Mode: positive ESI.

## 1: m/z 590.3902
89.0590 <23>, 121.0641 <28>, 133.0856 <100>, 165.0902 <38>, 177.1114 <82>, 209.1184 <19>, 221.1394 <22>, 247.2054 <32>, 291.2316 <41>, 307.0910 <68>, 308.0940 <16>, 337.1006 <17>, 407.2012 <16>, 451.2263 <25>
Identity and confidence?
Small ions: 133.0856 C6H13O3+, 89.0590 C4H9O2+. Possible markers: 133.0856 (polyethylene glycol unit), 89.0590 (polyethylene glycol unit). tR 6.8 min.

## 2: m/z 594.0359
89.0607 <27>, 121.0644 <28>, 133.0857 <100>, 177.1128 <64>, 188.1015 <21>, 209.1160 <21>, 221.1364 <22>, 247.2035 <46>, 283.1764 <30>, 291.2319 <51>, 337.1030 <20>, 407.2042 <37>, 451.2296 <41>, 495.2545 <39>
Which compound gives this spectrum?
Small ions: 133.0857 C6H13O3+. Possible markers: 133.0857 (polyethylene glycol unit). tR 6.8 min.

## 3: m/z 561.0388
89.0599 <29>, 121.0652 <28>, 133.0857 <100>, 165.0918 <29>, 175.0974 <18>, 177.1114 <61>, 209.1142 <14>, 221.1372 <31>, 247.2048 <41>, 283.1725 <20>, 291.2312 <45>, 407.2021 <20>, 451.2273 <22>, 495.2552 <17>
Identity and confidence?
Small ions: 133.0857 C6H13O3+, 121.0652 C8H9O+, 89.0599 C4H9O2+. Possible markers: 133.0857 (polyethylene glycol unit), 89.0599 (polyethylene glycol unit). tR 6.9 min.

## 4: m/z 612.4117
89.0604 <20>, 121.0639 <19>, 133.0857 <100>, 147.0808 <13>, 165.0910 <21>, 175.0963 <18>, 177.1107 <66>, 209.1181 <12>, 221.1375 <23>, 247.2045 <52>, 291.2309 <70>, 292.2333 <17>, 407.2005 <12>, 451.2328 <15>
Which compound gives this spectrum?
Small ions: 165.0910 C10H13O2+, 133.0857 C6H13O3+. Possible markers: 133.0857 (polyethylene glycol unit). tR 7.0 min.

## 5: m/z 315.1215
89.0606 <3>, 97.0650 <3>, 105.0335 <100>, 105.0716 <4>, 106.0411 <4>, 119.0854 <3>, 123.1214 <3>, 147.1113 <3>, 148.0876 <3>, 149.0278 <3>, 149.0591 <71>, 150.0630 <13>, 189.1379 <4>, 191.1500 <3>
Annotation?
Likely Diethylene glycol dibenzoate, O=C(OCCOCCOC(=O)c1ccccc1)c1ccccc1 or a close isomer (C18H18O5, [M+H]+). (p = 0.82). tR 7.0 min.
Possible structures for C18H18O5 [M+H]+ (probability): Diethylene glycol dibenzoate, O=C(OCCOCCOC(=O)c1ccccc1)c1ccccc1 (35%); none of these (65%)
Fragment ions: 149.0591 C9H9O2+; 105.0335 C7H5O+

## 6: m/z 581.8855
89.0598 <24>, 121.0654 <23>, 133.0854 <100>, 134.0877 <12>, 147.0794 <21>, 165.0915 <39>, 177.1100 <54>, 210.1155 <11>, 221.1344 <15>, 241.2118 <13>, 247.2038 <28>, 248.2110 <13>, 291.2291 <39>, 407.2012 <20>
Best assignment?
Small ions: 89.0598 C4H9O2+. Possible markers: 89.0598 (polyethylene glycol unit). tR 7.0 min.

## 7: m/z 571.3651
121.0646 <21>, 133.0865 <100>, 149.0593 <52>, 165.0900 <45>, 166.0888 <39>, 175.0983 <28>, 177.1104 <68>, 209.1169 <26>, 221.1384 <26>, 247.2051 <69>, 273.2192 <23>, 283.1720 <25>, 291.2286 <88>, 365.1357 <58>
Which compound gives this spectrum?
Small ions: 121.0646 C8H9O+. tR 7.1 min.

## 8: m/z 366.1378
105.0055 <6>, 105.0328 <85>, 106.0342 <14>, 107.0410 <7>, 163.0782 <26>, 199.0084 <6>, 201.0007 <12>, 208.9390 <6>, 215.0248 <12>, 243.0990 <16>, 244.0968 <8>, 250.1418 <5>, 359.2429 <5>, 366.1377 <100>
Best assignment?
Ion formula probably C14H24NO10+. Possibly formed in the source. (p = 0.64). tR 7.1 min.
Fragment ions: 366.1377 C14H24NO10+ (precursor); 199.0084 C4H7O9+; 105.0328 C7H5O+

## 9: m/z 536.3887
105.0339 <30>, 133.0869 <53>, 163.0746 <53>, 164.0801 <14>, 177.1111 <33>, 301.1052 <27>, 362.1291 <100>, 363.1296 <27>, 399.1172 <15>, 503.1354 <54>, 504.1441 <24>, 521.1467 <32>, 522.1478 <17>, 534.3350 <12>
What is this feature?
Unassigned. tR 7.2 min.

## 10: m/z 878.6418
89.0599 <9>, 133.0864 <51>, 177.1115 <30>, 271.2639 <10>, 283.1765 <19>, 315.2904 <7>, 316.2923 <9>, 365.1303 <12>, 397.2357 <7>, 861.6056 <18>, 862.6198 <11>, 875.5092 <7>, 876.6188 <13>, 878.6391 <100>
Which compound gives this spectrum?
Ion formula probably C43H92NO16+. This scan alone may not settle the call. (p = 0.74). tR 7.2 min.
Fragment ions: 878.6391 C43H92NO16+ (precursor); 397.2357 C25H33O4+; 315.2904 C22H37N+•; 283.1765 C15H25NO4+•; 177.1115 C8H17O4+; 133.0864 C6H13O3+; 89.0599 C4H9O2+

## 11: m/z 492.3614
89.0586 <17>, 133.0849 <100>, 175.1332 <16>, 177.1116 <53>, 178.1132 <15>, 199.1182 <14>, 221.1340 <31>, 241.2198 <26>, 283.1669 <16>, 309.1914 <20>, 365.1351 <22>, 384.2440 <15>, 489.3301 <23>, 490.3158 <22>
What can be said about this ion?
No confident match or formula. tR 7.2 min.

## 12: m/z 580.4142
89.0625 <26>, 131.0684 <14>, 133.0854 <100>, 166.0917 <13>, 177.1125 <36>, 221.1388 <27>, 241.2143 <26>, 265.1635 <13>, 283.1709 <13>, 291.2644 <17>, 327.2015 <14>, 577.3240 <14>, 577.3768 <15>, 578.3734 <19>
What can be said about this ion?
No confident match or formula. tR 7.2 min.

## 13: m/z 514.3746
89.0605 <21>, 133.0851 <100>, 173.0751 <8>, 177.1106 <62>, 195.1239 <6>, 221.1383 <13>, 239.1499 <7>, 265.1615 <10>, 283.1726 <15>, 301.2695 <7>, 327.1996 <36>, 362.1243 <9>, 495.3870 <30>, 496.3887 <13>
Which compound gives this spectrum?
Unknown. tR 7.2 min.

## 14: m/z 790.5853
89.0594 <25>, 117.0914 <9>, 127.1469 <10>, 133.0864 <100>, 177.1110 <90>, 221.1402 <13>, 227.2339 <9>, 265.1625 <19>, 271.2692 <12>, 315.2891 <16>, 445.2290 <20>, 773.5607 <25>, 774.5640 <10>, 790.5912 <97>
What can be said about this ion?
Ion formula probably C39H84NO14+. (p = 0.67). tR 7.2 min.
Possible structures for C39H80O14 [M+NH4]+ (probability): CCCCCCCCCCCCCOCCOCCOCCOCCOCCOCCOCCOCCOCCOCCOCCOCCOCCO (21%); CC(C)CCCCCCCCCCOCCOCCOCCOCCOCCOCCOCCOCCOCCOCCOCCOCCOCCO (4%); none of these (75%)
Fragment ions: 790.5912 C39H84NO14+ (precursor); 773.5607 C39H81O14+; 315.2891 C19H39O3+; 265.1625 C12H25O6+; 221.1402 C13H19NO2+•; 177.1110 C8H17O4+; 133.0864 C6H13O3+; 127.1469 C9H19+; 117.0914 C6H13O2+; 89.0594 C4H9O2+

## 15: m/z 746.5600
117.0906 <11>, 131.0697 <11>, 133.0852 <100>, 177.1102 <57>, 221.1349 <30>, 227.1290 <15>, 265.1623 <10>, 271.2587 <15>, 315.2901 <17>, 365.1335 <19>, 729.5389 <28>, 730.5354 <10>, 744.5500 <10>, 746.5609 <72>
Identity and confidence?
Ion formula probably C37H80NO13+. This scan alone may not settle the call. tR 7.2 min.

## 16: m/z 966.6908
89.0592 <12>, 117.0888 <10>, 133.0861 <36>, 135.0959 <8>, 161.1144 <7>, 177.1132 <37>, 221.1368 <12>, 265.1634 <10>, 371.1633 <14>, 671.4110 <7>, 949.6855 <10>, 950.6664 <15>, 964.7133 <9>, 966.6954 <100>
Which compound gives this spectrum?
Small ions: 133.0861 C6H13O3+, 89.0592 C4H9O2+. Possible markers: 133.0861 (polyethylene glycol unit), 89.0592 (polyethylene glycol unit). tR 7.2 min.

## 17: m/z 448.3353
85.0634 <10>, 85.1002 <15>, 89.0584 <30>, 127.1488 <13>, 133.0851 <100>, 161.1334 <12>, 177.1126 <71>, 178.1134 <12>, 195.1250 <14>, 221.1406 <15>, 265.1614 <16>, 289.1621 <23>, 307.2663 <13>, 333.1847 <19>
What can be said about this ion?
Small ions: 85.1002 C6H13+. tR 7.2 min.

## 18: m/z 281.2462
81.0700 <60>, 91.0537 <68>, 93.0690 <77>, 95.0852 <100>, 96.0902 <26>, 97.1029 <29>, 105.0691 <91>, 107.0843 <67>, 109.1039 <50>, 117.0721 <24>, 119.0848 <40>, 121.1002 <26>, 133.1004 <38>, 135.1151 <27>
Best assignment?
A weak lead: FA 18:2, C18H32O2, [M+H]+. (p = 0.55). tR 7.2 min.
Fragment ions: 133.1004 C10H13+; 121.1002 C9H13+; 119.0848 C9H11+; 107.0843 C8H11+; 105.0691 C8H9+; 95.0852 C7H11+; 93.0690 C7H9+; 91.0537 C7H7+; 81.0700 C6H9+

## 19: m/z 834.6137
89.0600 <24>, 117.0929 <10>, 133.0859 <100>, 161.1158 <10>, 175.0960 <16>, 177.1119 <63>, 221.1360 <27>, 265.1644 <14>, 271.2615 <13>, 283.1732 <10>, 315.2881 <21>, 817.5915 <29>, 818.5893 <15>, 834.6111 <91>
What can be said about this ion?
Ion formula probably C41H88NO15+. (p = 0.56). tR 7.2 min.
Possible structures for C41H84O15 [M+NH4]+ (probability): CCCCCCCCCCCCCOCCOCCOCCOCCOCCOCCOCCOCCOCCOCCOCCOCCOCCOCCO (33%); CC(C)CCCCCCCCCCOCCOCCOCCOCCOCCOCCOCCOCCOCCOCCOCCOCCOCCOCCO (8%); none of these (59%)
Fragment ions: 834.6111 C41H88NO15+ (precursor); 315.2881 C19H39O3+; 283.1732 C12H27O7+; 271.2615 C17H35O2+; 265.1644 C12H25O6+; 177.1119 C8H17O4+; 175.0960 C8H15O4+; 161.1158 C8H17O3+; 133.0859 C6H13O3+; 89.0600 C4H9O2+

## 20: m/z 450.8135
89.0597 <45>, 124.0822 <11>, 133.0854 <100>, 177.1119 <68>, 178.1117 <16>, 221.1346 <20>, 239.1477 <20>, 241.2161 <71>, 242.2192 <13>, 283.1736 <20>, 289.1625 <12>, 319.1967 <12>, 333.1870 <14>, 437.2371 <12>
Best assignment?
Small ions: 89.0597 C4H9O2+. Possible markers: 89.0597 (polyethylene glycol unit). tR 7.3 min.

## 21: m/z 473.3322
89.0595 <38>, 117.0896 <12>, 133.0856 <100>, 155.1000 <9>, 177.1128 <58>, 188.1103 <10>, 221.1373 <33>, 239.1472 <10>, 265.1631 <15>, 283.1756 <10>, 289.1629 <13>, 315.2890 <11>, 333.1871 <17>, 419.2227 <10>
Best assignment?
Small ions: 133.0856 C6H13O3+, 89.0595 C4H9O2+. Possible markers: 133.0856 (polyethylene glycol unit), 89.0595 (polyethylene glycol unit). tR 7.3 min.

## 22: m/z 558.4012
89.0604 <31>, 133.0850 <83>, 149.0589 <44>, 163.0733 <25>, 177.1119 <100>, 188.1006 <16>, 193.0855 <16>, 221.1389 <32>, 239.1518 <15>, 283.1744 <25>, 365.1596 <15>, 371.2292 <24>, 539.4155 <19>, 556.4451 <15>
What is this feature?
Unassigned. tR 7.3 min.

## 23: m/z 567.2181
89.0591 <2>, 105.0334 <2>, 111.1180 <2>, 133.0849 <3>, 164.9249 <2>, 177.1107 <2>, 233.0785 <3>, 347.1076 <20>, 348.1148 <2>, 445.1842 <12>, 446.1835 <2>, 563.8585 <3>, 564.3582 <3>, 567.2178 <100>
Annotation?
Ion C29H36NaO10+, likely [M+Na]+ of C29H36O10; structure open. (p = 0.76). tR 7.3 min.
Fragment ions: 567.2178 C29H36NaO10+ (precursor); 347.1076 C16H20NaO7+; 233.0785 C11H14NaO4+; 177.1107 C8H17O4+; 133.0849 C6H13O3+; 105.0334 C7H5O+; 89.0591 C4H9O2+

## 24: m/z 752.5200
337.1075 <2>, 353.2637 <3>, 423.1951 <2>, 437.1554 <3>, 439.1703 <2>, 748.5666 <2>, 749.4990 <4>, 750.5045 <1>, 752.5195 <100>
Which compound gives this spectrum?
Ion formula probably C42H75NO8P+. This scan alone may not settle the call. tR 7.3 min.

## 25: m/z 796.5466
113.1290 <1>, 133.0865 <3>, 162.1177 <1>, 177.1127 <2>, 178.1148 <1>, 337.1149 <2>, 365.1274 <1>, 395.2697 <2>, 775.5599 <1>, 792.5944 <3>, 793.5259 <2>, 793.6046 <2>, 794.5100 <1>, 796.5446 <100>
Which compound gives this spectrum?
Ion formula probably C44H79NO9P+. This scan alone may not settle the call. tR 7.3 min.

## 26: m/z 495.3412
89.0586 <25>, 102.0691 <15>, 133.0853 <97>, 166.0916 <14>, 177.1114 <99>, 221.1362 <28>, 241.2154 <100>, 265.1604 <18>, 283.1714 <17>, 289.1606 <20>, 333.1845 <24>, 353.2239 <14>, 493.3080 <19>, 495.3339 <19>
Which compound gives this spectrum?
Small ions: 89.0586 C4H9O2+. Possible markers: 89.0586 (polyethylene glycol unit). tR 7.3 min.

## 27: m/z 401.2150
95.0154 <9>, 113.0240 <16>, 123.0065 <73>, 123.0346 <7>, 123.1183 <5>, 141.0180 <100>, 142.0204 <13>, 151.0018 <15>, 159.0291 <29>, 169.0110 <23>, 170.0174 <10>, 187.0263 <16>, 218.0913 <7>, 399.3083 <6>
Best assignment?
Ion C20H33O8+, likely [M+H]+ of C20H32O8; structure open. Likely class: Carboxylic acids and derivatives. (p = 0.88). tR 7.3 min.
Fragment ions: 159.0291 C6H7O5+; 141.0180 C6H5O4+

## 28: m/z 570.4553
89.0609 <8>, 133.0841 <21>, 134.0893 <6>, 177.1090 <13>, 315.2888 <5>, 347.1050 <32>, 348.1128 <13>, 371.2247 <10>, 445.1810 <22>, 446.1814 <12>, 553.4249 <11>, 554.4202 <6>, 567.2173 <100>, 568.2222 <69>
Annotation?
Ion formula probably C29H64NO9+. This scan alone may not settle the call. Some main peaks are unassigned, so the spectrum may be mixed. tR 7.3 min.

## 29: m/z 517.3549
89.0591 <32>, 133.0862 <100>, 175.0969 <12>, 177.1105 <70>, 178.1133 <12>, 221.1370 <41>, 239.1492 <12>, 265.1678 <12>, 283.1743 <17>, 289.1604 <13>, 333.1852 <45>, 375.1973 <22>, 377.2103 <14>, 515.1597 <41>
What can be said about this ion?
Small ions: 133.0862 C6H13O3+, 89.0591 C4H9O2+. Possible markers: 133.0862 (polyethylene glycol unit), 89.0591 (polyethylene glycol unit). tR 7.4 min.

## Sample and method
Organism or sample type: Homo sapiens
Acquired on: maXis
Study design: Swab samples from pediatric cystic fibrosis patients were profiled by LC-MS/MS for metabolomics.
Method: maXis LC-MS/MS
Clinical group: pediatric cystic fibrosis
Dataset: Pediatric CF samples
Accession: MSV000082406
